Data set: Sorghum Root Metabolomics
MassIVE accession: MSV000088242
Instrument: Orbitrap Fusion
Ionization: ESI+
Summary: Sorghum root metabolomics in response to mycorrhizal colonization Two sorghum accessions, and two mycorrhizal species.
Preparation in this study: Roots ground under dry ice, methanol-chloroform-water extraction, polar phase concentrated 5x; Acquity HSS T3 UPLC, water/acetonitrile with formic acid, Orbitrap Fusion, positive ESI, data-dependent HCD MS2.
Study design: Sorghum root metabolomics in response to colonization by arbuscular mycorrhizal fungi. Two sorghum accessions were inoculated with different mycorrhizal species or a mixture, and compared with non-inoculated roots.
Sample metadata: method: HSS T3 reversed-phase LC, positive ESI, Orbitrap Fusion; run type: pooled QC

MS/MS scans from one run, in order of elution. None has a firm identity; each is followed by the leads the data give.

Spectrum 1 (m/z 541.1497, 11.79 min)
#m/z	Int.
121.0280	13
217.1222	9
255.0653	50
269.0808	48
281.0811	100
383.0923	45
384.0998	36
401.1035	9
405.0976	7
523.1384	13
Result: Formula: undetermined. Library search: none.

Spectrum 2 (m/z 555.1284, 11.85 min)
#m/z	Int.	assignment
121.0276	14	C7H5O2+
255.0645	13	C15H11O4+
269.0811	7
295.0965	7
299.0916	6
345.0777	5
416.0888	13
417.0964	57	C24H17O7+
419.0765	5
435.1042	6
537.1174	100	C31H21O9+
Result: Ion formula probably C31H23O10+. A better scan would help confirm this.

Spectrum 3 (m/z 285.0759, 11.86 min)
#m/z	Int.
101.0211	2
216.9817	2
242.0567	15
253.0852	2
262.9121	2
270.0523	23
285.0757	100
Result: Composition C16H13O5+; not identified further.

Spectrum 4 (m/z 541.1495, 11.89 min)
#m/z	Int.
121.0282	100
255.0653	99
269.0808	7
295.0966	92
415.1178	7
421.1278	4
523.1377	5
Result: Formula: undetermined. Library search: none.

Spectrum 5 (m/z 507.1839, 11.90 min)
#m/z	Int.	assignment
119.0850	5	C9H11+
133.1008	5	C10H13+
175.1476	24	C13H19+
245.0618	4	C8H14NaO7+
277.2167	5
289.0528	100	C9H14NaO9+
Result: Ion formula probably C23H32NaO11+. A better scan would help confirm this.

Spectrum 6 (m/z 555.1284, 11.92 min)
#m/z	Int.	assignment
121.0279	12	C7H5O2+
255.0649	78	C15H11O4+
271.0601	41	C15H11O5+
281.0807	15	C17H13O4+
283.0598	16	C16H11O5+
285.0756	100	C16H13O5+
373.0663	4
403.0811	7
415.0813	95
416.0887	79	C24H16O7+•
417.0972	4
419.0768	39
435.1071	6	C24H19O8+
537.1193	15
555.1288	50	C31H23O10+ precursor
Result: Ion formula probably C31H23O10+. A better scan would help confirm this.

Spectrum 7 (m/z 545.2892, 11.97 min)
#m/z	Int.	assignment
95.0850	10	C7H11+
121.1006	10	C9H13+
135.1163	9	C10H15+
137.0957	15	C9H13O+
139.1112	8	C9H15O+
161.1322	9	C12H17+
179.1426	8	C12H19O+
181.1219	9	C11H17O2+
221.1536	7	C14H21O2+
231.2105	15	C17H27+
241.1949	12	C18H25+
249.2209	33	C17H29O+
259.2053	15	C18H27O+
277.2160	100	C18H29O2+
287.1186	10
295.2266	56	C18H31O3+
352.2297	8	C20H34NO2S+
398.2361	11	C24H34N2OS+•
Result: Ion formula probably C26H45N2O8S+.

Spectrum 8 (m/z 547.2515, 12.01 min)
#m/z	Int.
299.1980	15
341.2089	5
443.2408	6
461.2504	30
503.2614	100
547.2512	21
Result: Likely formula C27H40O10 ([M+Na]+, ion C27H40NaO10+).

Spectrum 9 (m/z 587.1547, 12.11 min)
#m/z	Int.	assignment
137.0228	36	C7H5O3+
285.0757	100	C16H13O5+
285.1122	4
311.0916	64
435.1075	14
447.1089	11
569.1459	8
587.1551	9	C32H27O11+ precursor
Result: Ion formula probably C32H27O11+.

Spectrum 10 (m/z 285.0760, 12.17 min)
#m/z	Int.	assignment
141.1180	2
189.1003	2
242.0569	19	C14H10O4+•
270.0522	24	C15H10O5+•
285.0757	100	C16H13O5+ precursor
Result: Likely formula C16H12O5 ([M+H]+, ion C16H13O5+).
Chance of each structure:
2-(3-hydroxy-4-methoxyphenyl)chromenylium-5,7-diol, COc1ccc(-c2ccc3c(O)cc(O)cc3[o+]2)cc1O as [M]+ 14%
Obtusifolin, COc1c(O)c(C)cc2c1C(=O)c1c(O)cccc1C2=O as [M+H]+ 6%
other 80%

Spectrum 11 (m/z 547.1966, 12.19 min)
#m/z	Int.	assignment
147.0436	100	C9H7O2+
167.0702	12	C9H11O3+
229.0858	16	C14H13O3+
231.1019	18
276.0760	7
291.1014	13	C19H15O3+
305.0802	9	C19H13O4+
323.1291	8
337.1073	7
341.2094	8
351.1239	6
353.1051	9
368.1247	26	C21H20O6+•
383.1483	49	C22H23O6+
443.2375	10
461.2505	8
500.4005	6
503.2607	49
Result: Ion formula probably C31H31O9+.

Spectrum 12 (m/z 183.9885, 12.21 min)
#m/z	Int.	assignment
108.0026	10
122.0055	12	C6H4NS+
130.0408	5
165.9779	100	C7H4NS2+
Result: Tentatively 2-hydroxysulfanyl-1,3-benzothiazole, OSc1nc2ccccc2s1 (C7H5NOS2, [M+H]+).
Chance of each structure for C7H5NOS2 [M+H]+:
2-hydroxysulfanyl-1,3-benzothiazole, OSc1nc2ccccc2s1 59%
other 41%

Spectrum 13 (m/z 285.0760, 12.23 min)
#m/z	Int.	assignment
121.0278	8	C7H5O2+
147.8516	2
242.0572	15	C14H10O4+•
270.0522	28	C15H10O5+•
282.0502	2
285.0757	100	C16H13O5+ precursor
Result: [M+H]+ of C16H12O5; a weak lead is Genkwanin, COc1cc(O)c2c(=O)cc(-c3ccc(O)cc3)oc2c1 or something close to it.
Chance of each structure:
Genkwanin, COc1cc(O)c2c(=O)cc(-c3ccc(O)cc3)oc2c1 as [M+H]+ 30%
2-(3-hydroxy-4-methoxyphenyl)chromenylium-5,7-diol, COc1ccc(-c2ccc3c(O)cc(O)cc3[o+]2)cc1O as [M]+ 5%
2-(4-hydroxyphenyl)-5-methoxychromenylium-6,7-diol, COc1c(O)c(O)cc2[o+]c(-c3ccc(O)cc3)ccc12 as [M]+ 5%
other 60%

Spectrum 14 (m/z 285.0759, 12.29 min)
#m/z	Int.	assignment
172.1111	2
242.0572	17	C14H10O4+•
270.0519	21	C15H10O5+•
285.0755	100	C16H13O5+ precursor
Result: Likely formula C16H12O5 ([M+H]+, ion C16H13O5+).
Chance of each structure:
2-(3-hydroxy-4-methoxyphenyl)chromenylium-5,7-diol, COc1ccc(-c2ccc3c(O)cc(O)cc3[o+]2)cc1O as [M]+ 14%
Genkwanin, COc1cc(O)c2c(=O)cc(-c3ccc(O)cc3)oc2c1 as [M+H]+ 7%
Acacetin, COc1ccc(-c2cc(=O)c3c(O)cc(O)cc3o2)cc1 as [M+H]+ 5%
other 74%

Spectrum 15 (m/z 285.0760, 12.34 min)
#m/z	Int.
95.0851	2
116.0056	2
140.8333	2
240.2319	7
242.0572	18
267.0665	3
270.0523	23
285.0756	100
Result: Composition C16H13O5+; not identified further.

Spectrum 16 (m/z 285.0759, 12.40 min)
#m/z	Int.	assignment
242.0563	12	C14H10O4+•
249.1124	2
270.0521	27	C15H10O5+•
285.0755	100	C16H13O5+ precursor
Result: Likely formula C16H12O5 ([M+H]+, ion C16H13O5+).
Chance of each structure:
2-(3-hydroxy-4-methoxyphenyl)chromenylium-5,7-diol, COc1ccc(-c2ccc3c(O)cc(O)cc3[o+]2)cc1O as [M]+ 8%
biochanin A, COc1ccc(-c2coc3cc(O)cc(O)c3c2=O)cc1 as [M+H]+ 5%
Acacetin, COc1ccc(-c2cc(=O)c3c(O)cc(O)cc3o2)cc1 as [M+H]+ 5%
Glycitein, COc1cc2c(=O)c(-c3ccc(O)cc3)coc2cc1O as [M+H]+ 3%
other 79%

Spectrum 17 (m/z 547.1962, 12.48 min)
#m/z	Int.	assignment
119.0488	7	C8H7O+
147.0437	100	C9H7O2+
263.1068	9
291.1012	5	C19H15O3+
336.0995	7
337.1093	5
351.1217	12	C21H19O5+
368.1248	13	C21H20O6+•
383.1483	15	C22H23O6+
Result: Likely formula C31H30O9 ([M+H]+, ion C31H31O9+).

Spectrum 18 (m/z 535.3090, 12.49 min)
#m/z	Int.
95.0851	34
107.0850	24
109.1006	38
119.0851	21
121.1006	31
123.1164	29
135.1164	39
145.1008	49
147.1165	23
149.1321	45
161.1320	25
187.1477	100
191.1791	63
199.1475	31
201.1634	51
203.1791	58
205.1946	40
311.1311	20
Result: Candidate ion formulas, none certain: C30H47O6S+ (score 0.89, explains 96%). The first would be C30H46O6S as [M+H]+. Under C30H47O6S+: assigned ions: 205.1946 C15H25+, 203.1791 C15H23+, 201.1634 C15H21+, 199.1475 C15H19+, 191.1791 C14H23+, 187.1477 C14H19+, 161.1320 C12H17+, 149.1321 C11H17+, 147.1165 C11H15+, 145.1008 C11H13+, 135.1164 C10H15+, 123.1164 C9H15+, 121.1006 C9H13+, 119.0851 C9H11+, 109.1006 C8H13+, 107.0850 C8H11+, 95.0851 C7H11+. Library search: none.

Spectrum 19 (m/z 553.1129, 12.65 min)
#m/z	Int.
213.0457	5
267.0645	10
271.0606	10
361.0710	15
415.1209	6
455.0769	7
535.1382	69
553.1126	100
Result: Composition C31H21O10+; not identified further. A better scan would help confirm this.

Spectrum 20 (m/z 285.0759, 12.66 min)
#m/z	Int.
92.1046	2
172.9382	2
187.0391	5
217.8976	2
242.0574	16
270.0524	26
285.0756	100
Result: Likely formula C16H12O5 ([M+H]+, ion C16H13O5+).

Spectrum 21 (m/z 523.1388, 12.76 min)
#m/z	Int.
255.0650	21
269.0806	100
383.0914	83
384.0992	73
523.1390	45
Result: Ion formula probably C31H23O8+.

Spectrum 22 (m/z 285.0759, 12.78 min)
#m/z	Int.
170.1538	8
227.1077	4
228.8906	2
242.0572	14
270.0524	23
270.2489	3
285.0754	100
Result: Composition C16H13O5+; not identified further.

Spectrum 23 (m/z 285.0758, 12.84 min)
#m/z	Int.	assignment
235.9833	2
240.2310	3
242.0570	15	C14H10O4+•
254.8004	2
270.0520	23	C15H10O5+•
285.0754	100	C16H13O5+ precursor
Result: Likely formula C16H12O5 ([M+H]+, ion C16H13O5+).
Chance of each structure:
2-(3-hydroxy-4-methoxyphenyl)chromenylium-5,7-diol, COc1ccc(-c2ccc3c(O)cc(O)cc3[o+]2)cc1O as [M]+ 13%
biochanin A, COc1ccc(-c2coc3cc(O)cc(O)c3c2=O)cc1 as [M+H]+ 7%
Acacetin, COc1ccc(-c2cc(=O)c3c(O)cc(O)cc3o2)cc1 as [M+H]+ 7%
other 73%

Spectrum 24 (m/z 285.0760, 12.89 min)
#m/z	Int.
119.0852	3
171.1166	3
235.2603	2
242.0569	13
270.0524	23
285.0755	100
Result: Likely formula C16H12O5 ([M+H]+, ion C16H13O5+).

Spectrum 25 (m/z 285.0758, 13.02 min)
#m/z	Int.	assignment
104.9017	2
110.0929	2
141.1375	3
242.0570	18	C14H10O4+•
270.0519	19	C15H10O5+•
285.0753	100	C16H13O5+ precursor
Result: Composition C16H13O5+; not identified further.
Chance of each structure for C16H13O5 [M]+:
2-(3-hydroxy-4-methoxyphenyl)chromenylium-5,7-diol, COc1ccc(-c2ccc3c(O)cc(O)cc3[o+]2)cc1O 26%
2-(4-hydroxyphenyl)-3-methoxychromenylium-5,7-diol, COc1cc2c(O)cc(O)cc2[o+]c1-c1ccc(O)cc1 3%
other 71%
